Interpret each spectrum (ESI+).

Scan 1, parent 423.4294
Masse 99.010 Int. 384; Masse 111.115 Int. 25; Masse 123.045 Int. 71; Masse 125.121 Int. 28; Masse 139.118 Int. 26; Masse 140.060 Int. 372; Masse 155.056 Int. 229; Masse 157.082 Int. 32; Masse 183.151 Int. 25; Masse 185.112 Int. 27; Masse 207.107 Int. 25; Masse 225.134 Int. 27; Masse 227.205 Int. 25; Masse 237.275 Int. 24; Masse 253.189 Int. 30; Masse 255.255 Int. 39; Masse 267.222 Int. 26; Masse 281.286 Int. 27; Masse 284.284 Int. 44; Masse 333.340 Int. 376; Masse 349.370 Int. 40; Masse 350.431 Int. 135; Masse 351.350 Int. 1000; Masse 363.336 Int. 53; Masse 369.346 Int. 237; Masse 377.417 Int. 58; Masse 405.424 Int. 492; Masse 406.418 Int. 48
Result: Ion formula probably C27H55N2O+. Eluted at 32.5 min.

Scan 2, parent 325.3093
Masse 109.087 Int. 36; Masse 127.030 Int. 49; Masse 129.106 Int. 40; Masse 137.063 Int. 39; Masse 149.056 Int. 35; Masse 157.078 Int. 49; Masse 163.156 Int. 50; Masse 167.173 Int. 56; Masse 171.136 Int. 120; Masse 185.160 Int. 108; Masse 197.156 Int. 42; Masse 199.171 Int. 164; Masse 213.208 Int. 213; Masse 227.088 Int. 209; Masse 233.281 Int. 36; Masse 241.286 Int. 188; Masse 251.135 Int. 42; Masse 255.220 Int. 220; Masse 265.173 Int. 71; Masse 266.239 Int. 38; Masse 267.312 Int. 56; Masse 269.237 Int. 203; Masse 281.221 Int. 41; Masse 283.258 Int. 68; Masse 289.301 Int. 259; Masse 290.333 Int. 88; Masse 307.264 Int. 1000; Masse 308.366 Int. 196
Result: Composition C21H41O2+; not identified further. A better scan would help confirm this. Some main peaks are unassigned, so the spectrum may be mixed. Eluted at 32.5 min.

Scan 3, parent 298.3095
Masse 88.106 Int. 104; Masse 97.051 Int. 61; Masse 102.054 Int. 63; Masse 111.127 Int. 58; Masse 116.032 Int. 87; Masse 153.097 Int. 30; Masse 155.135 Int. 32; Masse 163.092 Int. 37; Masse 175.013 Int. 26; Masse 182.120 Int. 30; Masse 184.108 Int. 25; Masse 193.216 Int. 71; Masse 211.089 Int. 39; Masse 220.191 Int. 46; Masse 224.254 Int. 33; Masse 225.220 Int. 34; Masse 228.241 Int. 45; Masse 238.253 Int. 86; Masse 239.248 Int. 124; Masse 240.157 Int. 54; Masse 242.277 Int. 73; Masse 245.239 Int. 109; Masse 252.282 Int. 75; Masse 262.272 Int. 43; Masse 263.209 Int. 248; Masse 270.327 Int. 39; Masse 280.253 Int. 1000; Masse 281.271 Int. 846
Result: Ion formula probably C19H40NO+. Eluted at 32.5 min.

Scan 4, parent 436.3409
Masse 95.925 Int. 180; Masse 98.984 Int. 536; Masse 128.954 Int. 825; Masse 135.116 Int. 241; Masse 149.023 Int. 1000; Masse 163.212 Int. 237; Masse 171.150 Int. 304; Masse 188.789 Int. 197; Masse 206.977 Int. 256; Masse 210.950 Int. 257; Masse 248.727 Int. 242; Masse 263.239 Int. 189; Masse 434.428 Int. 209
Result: Composition C26H46NO4+; not identified further. Eluted at 32.5 min.

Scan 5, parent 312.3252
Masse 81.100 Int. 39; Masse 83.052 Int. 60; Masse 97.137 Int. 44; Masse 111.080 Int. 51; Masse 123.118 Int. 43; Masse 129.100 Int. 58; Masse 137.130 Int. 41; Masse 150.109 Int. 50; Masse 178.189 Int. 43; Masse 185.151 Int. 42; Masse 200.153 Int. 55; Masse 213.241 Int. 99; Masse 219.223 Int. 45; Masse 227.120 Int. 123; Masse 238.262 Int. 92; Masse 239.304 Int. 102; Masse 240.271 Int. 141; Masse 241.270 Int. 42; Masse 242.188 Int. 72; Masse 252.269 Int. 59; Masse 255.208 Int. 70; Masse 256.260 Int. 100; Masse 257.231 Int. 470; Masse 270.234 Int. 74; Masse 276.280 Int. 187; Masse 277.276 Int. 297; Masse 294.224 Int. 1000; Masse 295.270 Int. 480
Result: Ion formula probably C20H42NO+. Eluted at 32.6 min.

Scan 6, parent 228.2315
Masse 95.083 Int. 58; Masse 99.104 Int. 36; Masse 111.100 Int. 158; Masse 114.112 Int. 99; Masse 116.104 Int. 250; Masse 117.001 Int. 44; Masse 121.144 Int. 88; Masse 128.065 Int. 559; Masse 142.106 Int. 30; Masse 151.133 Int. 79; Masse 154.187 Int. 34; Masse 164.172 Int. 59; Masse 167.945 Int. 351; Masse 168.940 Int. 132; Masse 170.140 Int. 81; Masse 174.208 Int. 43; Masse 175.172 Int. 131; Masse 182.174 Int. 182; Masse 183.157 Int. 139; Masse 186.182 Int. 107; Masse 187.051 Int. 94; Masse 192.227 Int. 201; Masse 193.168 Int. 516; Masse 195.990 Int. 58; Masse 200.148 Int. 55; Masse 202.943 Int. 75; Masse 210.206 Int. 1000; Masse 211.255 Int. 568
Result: Ion formula probably C14H30NO+. The call may need more than this one scan. Some main peaks are unassigned, so the spectrum may be mixed. Eluted at 32.6 min.

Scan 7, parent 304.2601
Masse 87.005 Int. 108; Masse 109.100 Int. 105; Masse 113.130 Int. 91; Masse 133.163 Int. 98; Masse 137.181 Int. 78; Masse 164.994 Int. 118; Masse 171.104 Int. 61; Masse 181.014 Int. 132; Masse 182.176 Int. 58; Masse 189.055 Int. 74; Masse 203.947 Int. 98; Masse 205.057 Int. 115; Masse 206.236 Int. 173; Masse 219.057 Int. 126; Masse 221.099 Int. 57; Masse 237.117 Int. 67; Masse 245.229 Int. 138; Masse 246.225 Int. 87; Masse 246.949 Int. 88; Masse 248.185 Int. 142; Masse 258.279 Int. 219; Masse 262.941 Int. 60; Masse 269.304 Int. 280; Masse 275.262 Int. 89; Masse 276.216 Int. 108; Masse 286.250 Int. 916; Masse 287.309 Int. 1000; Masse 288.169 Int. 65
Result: Ion formula probably C18H35NNaO+. This ion alone may not settle the call. Some main peaks are unassigned, so the spectrum may be mixed. Eluted at 32.7 min.

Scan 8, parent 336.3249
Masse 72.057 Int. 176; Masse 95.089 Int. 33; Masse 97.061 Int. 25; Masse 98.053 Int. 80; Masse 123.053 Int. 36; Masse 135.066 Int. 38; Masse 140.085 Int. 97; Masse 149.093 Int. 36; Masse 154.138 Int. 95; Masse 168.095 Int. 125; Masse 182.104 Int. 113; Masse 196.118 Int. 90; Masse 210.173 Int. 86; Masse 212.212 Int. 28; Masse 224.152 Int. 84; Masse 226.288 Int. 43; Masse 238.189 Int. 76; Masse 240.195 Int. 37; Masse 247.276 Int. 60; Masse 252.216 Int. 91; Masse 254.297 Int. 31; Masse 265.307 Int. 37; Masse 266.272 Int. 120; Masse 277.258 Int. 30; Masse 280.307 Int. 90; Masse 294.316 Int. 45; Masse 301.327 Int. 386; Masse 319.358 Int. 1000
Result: Ion formula probably C22H42NO+. A better scan would help confirm this. Eluted at 32.7 min.

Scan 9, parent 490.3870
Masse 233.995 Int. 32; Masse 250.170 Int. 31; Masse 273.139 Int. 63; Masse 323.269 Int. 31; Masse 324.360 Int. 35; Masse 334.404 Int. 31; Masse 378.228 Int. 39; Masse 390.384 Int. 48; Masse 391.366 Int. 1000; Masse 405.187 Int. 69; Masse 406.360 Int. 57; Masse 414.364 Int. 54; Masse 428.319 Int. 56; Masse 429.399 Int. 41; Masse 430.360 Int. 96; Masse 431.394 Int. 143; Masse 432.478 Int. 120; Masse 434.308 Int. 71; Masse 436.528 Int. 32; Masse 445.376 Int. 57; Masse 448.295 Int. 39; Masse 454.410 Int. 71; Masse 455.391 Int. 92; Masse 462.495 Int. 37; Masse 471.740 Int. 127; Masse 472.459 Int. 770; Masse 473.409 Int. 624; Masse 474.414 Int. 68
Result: Ion formula probably C30H52NO4+. Eluted at 32.8 min.

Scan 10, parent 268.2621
Masse 95.085 Int. 67 C7H11+; Masse 97.064 Int. 31 C6H9O+; Masse 97.101 Int. 113 C7H13+; Masse 100.075 Int. 46 C5H10NO+; Masse 109.101 Int. 51 C8H13+; Masse 111.080 Int. 35 C7H11O+; Masse 111.117 Int. 62 C8H15+; Masse 114.091 Int. 89 C6H12NO+; Masse 121.101 Int. 69 C9H13+; Masse 123.117 Int. 41 C9H15+; Masse 125.096 Int. 38 C8H13O+; Masse 128.107 Int. 66 C7H14NO+; Masse 135.117 Int. 90 C10H15+; Masse 137.133 Int. 29 C10H17+; Masse 139.112 Int. 35 C9H15O+; Masse 142.123 Int. 51 C8H16NO+; Masse 149.133 Int. 84; Masse 153.127 Int. 27 C10H17O+; Masse 156.138 Int. 37 C9H18NO+; Masse 163.148 Int. 65; Masse 167.143 Int. 25 C11H19O+; Masse 170.154 Int. 32 C10H20NO+; Masse 177.164 Int. 41; Masse 227.926 Int. 51; Masse 233.226 Int. 274 C17H29+; Masse 237.921 Int. 28; Masse 251.237 Int. 221 C17H31O+; Masse 268.263 Int. 1000 C17H34NO+ precursor
Result: A weak lead: FA 17:1 amide, C17H33NO, [M+H]+. Estimated probability 0.62. Eluted at 32.8 min.

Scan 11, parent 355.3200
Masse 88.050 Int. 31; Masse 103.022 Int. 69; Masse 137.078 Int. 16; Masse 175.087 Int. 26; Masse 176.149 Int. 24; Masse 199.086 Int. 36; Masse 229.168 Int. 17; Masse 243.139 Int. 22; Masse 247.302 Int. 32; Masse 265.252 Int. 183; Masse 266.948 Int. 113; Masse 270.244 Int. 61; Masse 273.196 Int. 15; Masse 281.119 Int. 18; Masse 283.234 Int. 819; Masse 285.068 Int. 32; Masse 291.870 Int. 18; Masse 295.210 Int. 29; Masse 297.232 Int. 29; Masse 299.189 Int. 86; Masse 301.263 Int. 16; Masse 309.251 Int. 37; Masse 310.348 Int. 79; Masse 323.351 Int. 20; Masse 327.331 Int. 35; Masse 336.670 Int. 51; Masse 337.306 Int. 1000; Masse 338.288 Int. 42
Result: Composition C22H43O3+; not identified further. A better scan would help confirm this. Eluted at 32.9 min.

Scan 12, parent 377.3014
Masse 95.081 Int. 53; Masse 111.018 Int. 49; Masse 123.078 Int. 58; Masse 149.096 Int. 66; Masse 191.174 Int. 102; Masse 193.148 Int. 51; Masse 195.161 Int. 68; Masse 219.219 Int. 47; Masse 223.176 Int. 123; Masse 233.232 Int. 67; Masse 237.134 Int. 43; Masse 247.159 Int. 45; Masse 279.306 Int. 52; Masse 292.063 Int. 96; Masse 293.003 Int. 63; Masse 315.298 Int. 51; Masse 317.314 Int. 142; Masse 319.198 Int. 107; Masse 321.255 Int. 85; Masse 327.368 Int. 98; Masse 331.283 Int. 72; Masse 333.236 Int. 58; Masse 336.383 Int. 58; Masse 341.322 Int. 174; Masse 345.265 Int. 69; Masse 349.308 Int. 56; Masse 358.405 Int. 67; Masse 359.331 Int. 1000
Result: Composition C22H42NaO3+; not identified further. This ion alone may not settle the call. Some main peaks are unassigned, so the spectrum may be mixed. Eluted at 32.9 min.

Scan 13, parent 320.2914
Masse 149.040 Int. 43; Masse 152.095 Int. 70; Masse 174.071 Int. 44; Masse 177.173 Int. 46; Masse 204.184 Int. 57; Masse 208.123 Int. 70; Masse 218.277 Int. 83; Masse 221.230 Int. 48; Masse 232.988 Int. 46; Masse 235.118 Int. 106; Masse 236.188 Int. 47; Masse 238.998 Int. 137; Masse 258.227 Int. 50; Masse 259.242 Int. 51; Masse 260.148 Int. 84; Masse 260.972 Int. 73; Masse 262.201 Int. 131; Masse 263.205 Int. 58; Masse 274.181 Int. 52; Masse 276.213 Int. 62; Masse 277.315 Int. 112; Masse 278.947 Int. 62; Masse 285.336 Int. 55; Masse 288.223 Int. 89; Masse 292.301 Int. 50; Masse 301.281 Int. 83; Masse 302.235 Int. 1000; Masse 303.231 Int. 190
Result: Composition C19H39NNaO+; not identified further. This ion alone may not settle the call. Some main peaks are unassigned, so the spectrum may be mixed. Eluted at 32.9 min.

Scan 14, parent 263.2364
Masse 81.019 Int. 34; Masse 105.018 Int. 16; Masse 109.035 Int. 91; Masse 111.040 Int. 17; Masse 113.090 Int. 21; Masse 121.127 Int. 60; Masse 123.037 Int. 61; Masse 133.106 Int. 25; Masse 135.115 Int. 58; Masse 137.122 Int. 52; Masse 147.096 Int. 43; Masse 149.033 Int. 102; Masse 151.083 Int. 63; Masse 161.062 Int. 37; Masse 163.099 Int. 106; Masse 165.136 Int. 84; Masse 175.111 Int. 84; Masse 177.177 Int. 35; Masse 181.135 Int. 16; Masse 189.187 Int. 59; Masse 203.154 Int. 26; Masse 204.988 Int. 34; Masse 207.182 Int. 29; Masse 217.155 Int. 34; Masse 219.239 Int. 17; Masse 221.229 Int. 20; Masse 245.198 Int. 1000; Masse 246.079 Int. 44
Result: Composition C18H31O+; not identified further. A better scan would help confirm this. Some main peaks are unassigned, so the spectrum may be mixed. Eluted at 33.0 min.

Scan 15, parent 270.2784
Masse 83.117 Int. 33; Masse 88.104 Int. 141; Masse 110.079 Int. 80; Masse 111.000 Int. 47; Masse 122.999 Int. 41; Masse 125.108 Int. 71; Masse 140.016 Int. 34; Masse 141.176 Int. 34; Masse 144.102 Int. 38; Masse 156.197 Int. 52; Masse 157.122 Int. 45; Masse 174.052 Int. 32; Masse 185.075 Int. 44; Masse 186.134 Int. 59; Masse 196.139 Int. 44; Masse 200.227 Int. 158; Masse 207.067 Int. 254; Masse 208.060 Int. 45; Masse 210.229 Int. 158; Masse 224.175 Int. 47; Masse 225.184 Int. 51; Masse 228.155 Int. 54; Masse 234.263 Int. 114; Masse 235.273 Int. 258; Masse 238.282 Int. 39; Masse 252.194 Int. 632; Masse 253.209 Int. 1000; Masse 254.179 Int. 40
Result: Ion formula probably C17H36NO+. A better scan would help confirm this. Some main peaks are unassigned, so the spectrum may be mixed. Eluted at 33.0 min.

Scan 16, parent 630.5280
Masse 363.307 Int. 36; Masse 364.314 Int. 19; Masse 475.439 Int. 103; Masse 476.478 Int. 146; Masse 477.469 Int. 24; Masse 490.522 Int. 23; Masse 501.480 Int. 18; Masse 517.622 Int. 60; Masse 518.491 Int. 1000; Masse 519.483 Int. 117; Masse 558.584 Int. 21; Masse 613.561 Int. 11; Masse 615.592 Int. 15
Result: Likely inorganic or metal-containing ion. A better scan would help confirm this. Estimated probability 0.78. Eluted at 33.0 min.

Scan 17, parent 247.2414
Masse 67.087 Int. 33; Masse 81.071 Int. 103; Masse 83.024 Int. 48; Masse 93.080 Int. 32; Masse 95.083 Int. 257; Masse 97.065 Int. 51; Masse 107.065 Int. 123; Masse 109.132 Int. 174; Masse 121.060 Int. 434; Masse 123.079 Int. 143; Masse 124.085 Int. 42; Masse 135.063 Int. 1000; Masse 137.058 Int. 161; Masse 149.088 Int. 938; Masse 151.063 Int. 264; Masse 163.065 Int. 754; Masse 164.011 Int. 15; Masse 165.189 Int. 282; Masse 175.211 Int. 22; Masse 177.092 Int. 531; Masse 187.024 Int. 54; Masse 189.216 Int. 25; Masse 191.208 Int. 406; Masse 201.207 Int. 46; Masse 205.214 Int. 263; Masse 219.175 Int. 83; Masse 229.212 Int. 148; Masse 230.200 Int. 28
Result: Composition C18H31+; not identified further. A better scan would help confirm this. Some main peaks are unassigned, so the spectrum may be mixed. Eluted at 33.0 min.

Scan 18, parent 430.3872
Masse 98.007 Int. 11; Masse 156.075 Int. 71; Masse 157.130 Int. 13; Masse 174.073 Int. 657; Masse 175.120 Int. 20; Masse 208.986 Int. 19; Masse 297.278 Int. 1000 C19H37O2+; Masse 298.289 Int. 94; Masse 311.324 Int. 57; Masse 319.059 Int. 47; Masse 320.907 Int. 75; Masse 341.041 Int. 26; Masse 342.058 Int. 101; Masse 343.052 Int. 28; Masse 359.128 Int. 11; Masse 360.001 Int. 12; Masse 371.253 Int. 10; Masse 372.379 Int. 11; Masse 395.369 Int. 11; Masse 412.369 Int. 179; Masse 413.369 Int. 51
Result: Composition C25H52NO4+; not identified further. Likely class: Fatty Acyls. A better scan would help confirm this. Estimated probability 0.98. Eluted at 33.1 min.

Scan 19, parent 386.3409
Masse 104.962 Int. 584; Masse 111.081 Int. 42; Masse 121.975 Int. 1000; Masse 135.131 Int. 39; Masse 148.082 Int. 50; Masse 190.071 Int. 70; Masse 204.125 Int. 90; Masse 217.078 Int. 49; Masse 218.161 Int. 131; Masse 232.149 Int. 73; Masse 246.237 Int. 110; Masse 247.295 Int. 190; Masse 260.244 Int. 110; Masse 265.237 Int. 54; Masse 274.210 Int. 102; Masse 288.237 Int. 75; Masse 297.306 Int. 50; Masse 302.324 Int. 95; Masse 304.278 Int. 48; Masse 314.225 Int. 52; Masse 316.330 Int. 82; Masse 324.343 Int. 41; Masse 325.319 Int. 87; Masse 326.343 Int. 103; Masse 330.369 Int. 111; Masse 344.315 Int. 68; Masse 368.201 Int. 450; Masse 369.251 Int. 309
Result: Composition C26H44NO+; not identified further. A better scan would help confirm this. Some main peaks are unassigned, so the spectrum may be mixed. Eluted at 33.1 min.

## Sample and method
Organism or sample type: Homo sapiens
Instrument: LTQ Orbitrap Velos
Material: Calu-3 2B4 cells
Treatment: MERS-CoV delta35 mutant infection
Method: lipidomics, positive mode
Time: 18 hours
Dataset: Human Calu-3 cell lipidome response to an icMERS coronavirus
